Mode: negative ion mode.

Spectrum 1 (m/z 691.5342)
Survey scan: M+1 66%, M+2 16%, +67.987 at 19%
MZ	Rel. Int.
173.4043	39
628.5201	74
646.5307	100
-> Reads as inorganic or metal-containing ion. A better scan would help confirm this. Confidence 0.78. RT 8.5 min. Energy setting: 35.

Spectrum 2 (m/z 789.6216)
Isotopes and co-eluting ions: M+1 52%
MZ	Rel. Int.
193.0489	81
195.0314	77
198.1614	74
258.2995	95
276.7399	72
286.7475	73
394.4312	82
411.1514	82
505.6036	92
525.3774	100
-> The ion is C48H85O8-. A better scan would help confirm this. Some main peaks are unassigned, so the spectrum may be mixed. RT 8.5 min. Energy setting: 35.

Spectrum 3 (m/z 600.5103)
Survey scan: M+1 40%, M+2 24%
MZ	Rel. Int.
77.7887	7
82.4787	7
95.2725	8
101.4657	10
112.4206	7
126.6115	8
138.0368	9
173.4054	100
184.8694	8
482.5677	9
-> Ion formula probably C36H71ClNO3-. Another ion of the same compound would help confirm this. Some main peaks are unassigned, so the spectrum may be mixed. RT 8.6 min. Energy setting: 35.

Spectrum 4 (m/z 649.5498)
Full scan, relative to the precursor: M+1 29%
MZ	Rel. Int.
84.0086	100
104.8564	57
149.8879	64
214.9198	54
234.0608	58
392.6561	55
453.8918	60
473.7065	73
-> Reads as inorganic or metal-containing ion. Confidence 0.65. RT 8.6 min. Energy setting: 35.

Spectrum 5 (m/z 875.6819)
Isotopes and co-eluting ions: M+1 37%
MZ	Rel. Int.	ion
112.9848	11
168.0424	16	C4H11NO4P-
293.1706	10	C12H25N2O6-
418.1592	12
430.3139	10
565.2817	12
573.9298	10
669.6942	11
781.1988	13
815.6602	100	C46H92N2O7P-
-> Tentatively the lipid SM 42:1;O3 (C47H95N2O7P, [M+HCOO]-). Confidence 0.67. RT 8.6 min. Energy setting: 35.

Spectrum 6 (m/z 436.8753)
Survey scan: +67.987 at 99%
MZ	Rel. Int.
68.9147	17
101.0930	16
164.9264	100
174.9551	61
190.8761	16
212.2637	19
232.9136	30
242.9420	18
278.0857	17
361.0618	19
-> Reads as inorganic or metal-containing ion. Confidence 0.65. RT 8.5 min. Energy setting: 35.

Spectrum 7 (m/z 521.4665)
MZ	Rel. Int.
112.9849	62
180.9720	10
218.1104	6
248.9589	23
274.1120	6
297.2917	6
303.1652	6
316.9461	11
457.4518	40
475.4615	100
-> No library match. No confident formula. Mass differences fit CH2O2 to 475.4615, CH2O2 + H2O to 457.4518. The spectrum may be mixed. RT 8.6 min. Energy setting: 35.

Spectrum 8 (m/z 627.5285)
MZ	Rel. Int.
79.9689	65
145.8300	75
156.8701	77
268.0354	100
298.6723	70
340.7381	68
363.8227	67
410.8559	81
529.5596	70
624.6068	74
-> Reads as inorganic or metal-containing ion. Confidence 0.65. RT 8.5 min. Energy setting: 35.

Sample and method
Organism: Homo sapiens
Instrument: Obitrap ID-X Tribrid
Study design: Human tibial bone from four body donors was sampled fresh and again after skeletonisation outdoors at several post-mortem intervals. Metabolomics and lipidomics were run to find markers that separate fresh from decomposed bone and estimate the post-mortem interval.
This injection: material: tibial bone; method: HILIC, negative ESI, metabolomics; time: 219 days post-mortem; decomposition stage: Skeletonised; clinical group: deceased body donor
Study: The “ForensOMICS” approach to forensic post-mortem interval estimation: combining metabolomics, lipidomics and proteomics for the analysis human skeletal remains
